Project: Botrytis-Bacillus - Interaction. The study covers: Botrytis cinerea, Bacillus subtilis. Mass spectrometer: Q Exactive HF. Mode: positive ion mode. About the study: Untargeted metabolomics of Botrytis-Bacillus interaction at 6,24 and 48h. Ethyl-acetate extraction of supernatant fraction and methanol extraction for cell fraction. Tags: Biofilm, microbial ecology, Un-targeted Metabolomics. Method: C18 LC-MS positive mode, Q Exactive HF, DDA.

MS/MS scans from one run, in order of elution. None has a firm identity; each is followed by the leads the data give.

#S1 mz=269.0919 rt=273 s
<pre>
195.0908=5
196.0754=11 <C13H10NO+ (C2H3NO2 lost)>
220.2723=15
223.0737=22
241.0970=100 <C14H13N2O2+ (CO lost)>
269.0924=48 <C15H13N2O3+ precursor>
</pre>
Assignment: C15H13N2O3+; most likely C15H12N2O3 as [M+H]+. No structure assigned.

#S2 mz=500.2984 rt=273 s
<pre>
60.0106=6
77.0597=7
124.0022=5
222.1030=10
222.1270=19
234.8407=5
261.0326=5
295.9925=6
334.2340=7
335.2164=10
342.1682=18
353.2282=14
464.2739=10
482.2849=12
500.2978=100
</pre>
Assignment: Composition C27H43NNaO6+; not identified further. A better scan would help confirm this.

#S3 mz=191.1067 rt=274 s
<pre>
91.0546=4
105.0699=3
116.9660=6
117.0700=18 <C9H9+ (C3H6O2 lost)>
131.0489=8 <C9H7O+ (C3H8O lost)>
139.9819=8
145.0647=2
145.1011=100 <C11H13+ (CH2O2 lost)>
155.0850=4 <C12H11+ (2 H2O lost)>
167.9768=8
173.0961=53 <C12H13O+ (H2O lost)>
191.1058=8 <C12H15O2+ precursor>
</pre>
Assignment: [M+H]+ of C12H14O2, probably Butylphthalide, CCCCC1OC(=O)c2ccccc21. Likely class: Benzofurans.
Chance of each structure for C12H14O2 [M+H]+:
  74% Butylphthalide, CCCCC1OC(=O)c2ccccc21
  26% something else

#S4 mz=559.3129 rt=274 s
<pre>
70.0657=100 <C4H8N+>
86.0968=33 <C5H12N+>
109.0762=3
166.0882=3
229.1547=8 <C11H21N2O3+>
263.1385=36
</pre>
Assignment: Ion formula probably C29H43N4O7+.

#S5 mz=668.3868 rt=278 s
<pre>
70.0657=100 <C4H8N+>
86.0969=36 <C5H12N+>
183.1129=5 <C9H15N2O2+>
199.1077=34 <C9H15N2O3+>
221.1142=3
227.1026=38 <C10H15N2O4+>
229.1179=15 <C10H17N2O4+>
245.1131=2
247.1283=5
326.1713=2
344.1816=28 <C15H26N3O6+>
</pre>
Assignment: Ion formula probably C32H54N5O10+.

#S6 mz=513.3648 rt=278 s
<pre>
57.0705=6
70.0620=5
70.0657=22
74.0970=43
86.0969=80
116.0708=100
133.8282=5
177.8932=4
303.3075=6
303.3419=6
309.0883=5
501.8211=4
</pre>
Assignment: By mass alone: 116.0708 C5H10NO2+, 86.0969 C5H12N+, 74.0970 C4H12N+, 70.0657 C4H8N+. Often a marker: 86.0969 (leucine or isoleucine immonium), 70.0657 (proline immonium); isomers are possible. Tentative formulas, best first: C26H49N4O6+, score 0.24. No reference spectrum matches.

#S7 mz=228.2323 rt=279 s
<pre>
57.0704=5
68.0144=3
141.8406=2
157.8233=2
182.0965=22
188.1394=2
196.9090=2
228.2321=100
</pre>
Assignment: Ion formula probably C14H30NO+. A better scan would help confirm this.

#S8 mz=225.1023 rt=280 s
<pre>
67.9934=1
92.0781=1
94.9941=2
100.1125=1
169.0761=3 <C11H9N2+ (C3H4O lost)>
206.0838=5 <C14H10N2+•>
207.0916=19 <C14H11N2+ (H2O lost)>
218.0974=2
219.1624=11
225.1022=100 <C14H13N2O+ precursor>
</pre>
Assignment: Ion formula probably C14H13N2O+. A better scan would help confirm this.

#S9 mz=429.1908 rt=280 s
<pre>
69.0343=2
81.0341=11 <C5H5O+>
119.0856=13 <C9H11+>
133.0649=100 <C9H9O+>
220.8448=11
387.2337=2
</pre>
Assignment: Ion formula probably C24H29O7+.

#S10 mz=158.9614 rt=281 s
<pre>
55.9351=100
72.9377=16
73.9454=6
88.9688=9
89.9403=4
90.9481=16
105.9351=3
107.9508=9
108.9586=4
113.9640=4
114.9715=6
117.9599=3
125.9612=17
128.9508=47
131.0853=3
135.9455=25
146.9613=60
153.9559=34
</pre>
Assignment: Reads as inorganic or metal-containing ion.

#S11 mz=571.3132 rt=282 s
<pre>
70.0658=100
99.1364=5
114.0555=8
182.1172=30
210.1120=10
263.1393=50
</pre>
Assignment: By mass alone: 114.0555 C5H8NO2+, 70.0658 C4H8N+. Often a marker: 70.0658 (proline immonium); isomers are possible. Tentative formulas, best first: C30H43N4O7+, score 0.10. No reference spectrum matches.

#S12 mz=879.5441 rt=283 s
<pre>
70.0658=29 <C4H8N+>
84.0448=18 <C4H6NO+>
102.0552=31 <C4H8NO2+>
115.0869=100 <C5H11N2O+>
136.0760=23 <C8H10NO+>
151.9290=4
192.1020=10 <C11H14NO2+>
219.1339=12 <C9H19N2O4+>
226.1195=7
237.1235=9 <C12H17N2O3+>
254.2469=6
265.1211=9 <C11H22O5P+>
303.3386=10
382.1950=5
384.2738=10
439.1041=4
599.6276=4
661.4140=8
</pre>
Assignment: Ion formula probably C40H85N2O14P2+. Another ion of the same compound would help confirm this.

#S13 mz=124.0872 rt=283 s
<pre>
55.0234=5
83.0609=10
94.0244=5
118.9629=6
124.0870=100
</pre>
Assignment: Composition C6H10N3+; not identified further. A better scan would help confirm this.

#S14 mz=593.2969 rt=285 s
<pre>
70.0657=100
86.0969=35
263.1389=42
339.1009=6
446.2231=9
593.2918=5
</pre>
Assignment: By mass alone: 86.0969 C5H12N+, 70.0657 C4H8N+. Often a marker: 86.0969 (leucine or isoleucine immonium), 70.0657 (proline immonium); isomers are possible. Formula: undetermined. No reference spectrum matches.

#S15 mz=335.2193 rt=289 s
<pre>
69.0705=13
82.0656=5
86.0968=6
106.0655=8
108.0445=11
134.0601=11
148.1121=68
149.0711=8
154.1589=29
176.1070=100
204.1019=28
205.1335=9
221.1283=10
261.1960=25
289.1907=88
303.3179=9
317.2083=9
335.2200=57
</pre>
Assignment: By mass alone: 154.1589 C10H20N+, 148.1121 C10H14N+, 108.0445 C6H6NO+, 106.0655 C7H8N+, 86.0968 C5H12N+, 82.0656 C5H8N+, 69.0705 C5H9+. Formula: undetermined. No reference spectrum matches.

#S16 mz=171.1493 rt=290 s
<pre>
55.0550=10 <C4H7+>
72.0450=87 <C3H6NO+ (C6H13N lost)>
83.0860=24 <C6H11+ (C3H8N2O lost)>
89.0714=100 <C3H9N2O+ (C6H10 lost)>
100.1124=9 <C6H14N+ (C3H5NO lost)>
171.1492=86 <C9H19N2O+ precursor>
</pre>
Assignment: C9H19N2O+; most likely C9H18N2O as [M+H]+. No structure assigned.
Chance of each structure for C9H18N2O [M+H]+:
  28% 3-Cyclohexyl-1,1-dimethylurea, CN(C)C(=O)NC1CCCCC1
  72% something else

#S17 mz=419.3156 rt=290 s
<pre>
57.0706=43 <C4H9+>
64.9584=4
71.0861=100 <C5H11+>
85.1016=43 <C6H13+>
145.1404=4
149.0234=81 <C8H5O3+>
219.0182=10
219.0558=13
310.3774=3
</pre>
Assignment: C26H43O4+; most likely C26H42O4 as [M+H]+. No structure assigned. Likely class: Benzene and substituted derivatives.
Chance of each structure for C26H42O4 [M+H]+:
  30% Diisononyl phthalate, CC(C)CCCCCCOC(=O)c1ccccc1C(=O)OCCCCCCC(C)C
  5% Bis(3,5,5-trimethylhexyl) phthalate, CC(CCOC(=O)c1ccccc1C(=O)OCCC(C)CC(C)(C)C)CC(C)(C)C
  3% bis(2,4-dimethylheptyl) benzene-1,2-dicarboxylate, CCCC(C)CC(C)COC(=O)c1ccccc1C(=O)OCC(C)CC(C)CCC
  62% something else

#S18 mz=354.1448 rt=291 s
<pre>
108.0624=3
113.9814=4
138.0549=6 <C7H8NO2+>
139.0578=4
181.0745=5
196.1277=3
207.8187=3
223.7448=9
227.0814=100 <C13H11N2O2+>
255.0766=74 <C14H11N2O3+ (C5H9NO lost)>
308.1385=11
</pre>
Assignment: [M+H]+ of C19H19N3O4, probably CC(=O)c1nc(C(=O)NC(C(=O)O)C(C)C)cc2c1[nH]c1ccccc12. Likely class: Harmala alkaloids.
Chance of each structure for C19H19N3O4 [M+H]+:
  72% CC(=O)c1nc(C(=O)NC(C(=O)O)C(C)C)cc2c1[nH]c1ccccc12
  28% something else

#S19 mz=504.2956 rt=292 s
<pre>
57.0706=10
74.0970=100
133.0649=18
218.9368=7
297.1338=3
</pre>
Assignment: Tentative formulas, best first: C28H42NO7+, score 0.69. Under C28H42NO7+: fragment formulas: 133.0649 C9H9O+, 57.0706 C4H9+. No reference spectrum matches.

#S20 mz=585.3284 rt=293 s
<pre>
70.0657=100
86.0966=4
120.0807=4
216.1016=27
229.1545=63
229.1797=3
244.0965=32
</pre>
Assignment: By mass alone: 70.0657 C4H8N+. Often a marker: 70.0657 (proline immonium); isomers are possible. Tentative formulas, best first: C31H45N4O7+, score 0.09. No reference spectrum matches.

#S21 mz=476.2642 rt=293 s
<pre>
69.0341=5 <C4H5O+>
75.0645=4
129.0548=5 <C6H9O3+>
133.0649=100 <C9H9O+>
151.0754=5 <C9H11O2+>
225.0224=4
279.1234=6 <C15H19O5+>
297.1333=12 <C15H21O6+>
303.3234=6
</pre>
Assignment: Ion formula probably C26H38NO7+.

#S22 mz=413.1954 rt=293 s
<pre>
60.8951=5
69.0340=11 <C4H5O+>
83.0496=11 <C5H7O+>
107.0860=8 <C8H11+>
111.0444=7 <C6H7O2+>
119.0856=18 <C9H11+>
129.0546=6 <C6H9O3+>
133.0650=100 <C9H9O+>
135.0806=5 <C9H11O+>
156.9542=5
</pre>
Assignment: Ion formula probably C24H29O6+.

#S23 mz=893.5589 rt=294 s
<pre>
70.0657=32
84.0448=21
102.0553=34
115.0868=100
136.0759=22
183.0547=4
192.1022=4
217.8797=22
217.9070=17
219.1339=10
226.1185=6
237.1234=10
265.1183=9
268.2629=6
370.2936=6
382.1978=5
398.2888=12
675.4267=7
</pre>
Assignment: By mass alone: 136.0759 C8H10NO+, 115.0868 C5H11N2O+, 102.0553 C4H8NO2+, 84.0448 C4H6NO+, 70.0657 C4H8N+. Often a marker: 136.0759 (tyrosine immonium), 84.0448 (glutamate or glutamine fragment), 70.0657 (proline immonium); isomers are possible. Formula: undetermined. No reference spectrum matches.

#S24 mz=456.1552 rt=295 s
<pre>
74.8858=4
127.1281=4
182.8658=4
206.0832=5
254.7537=4
263.0813=100 <C16H11N2O2+>
281.0918=41 <C16H13N2O3+>
309.0865=44
392.1424=4
456.1519=10 <C26H22N3O5+ precursor>
</pre>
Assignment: C26H22N3O5+; most likely C26H21N3O5 as [M+H]+. No structure assigned.
Chance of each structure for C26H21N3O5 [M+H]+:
  21% O=C(NC(Cc1ccccc1)C(=O)O)c1cc2c([nH]c3ccccc32)c(-c2ccc(CO)o2)n1 (in silico)
  79% something else

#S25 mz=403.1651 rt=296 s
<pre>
74.0968=3
75.9673=3
91.0549=3
115.0543=11 <C9H7+>
130.0648=7 <C9H8N+>
154.8973=2
165.0694=4
170.0963=5 <C12H12N+>
182.0965=39 <C13H12N+>
198.0922=4
210.0914=100 <C14H12NO+>
210.1138=6 <C11H16NO3+>
222.1276=12 <C16H16N+>
225.9886=3
238.0858=6 <C15H12NO2+>
329.1632=9
357.1144=4
357.1590=37
</pre>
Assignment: C24H23N2O4+; most likely C24H22N2O4 as [M+H]+. No structure assigned. Likely class: Carboxylic acids and derivatives.
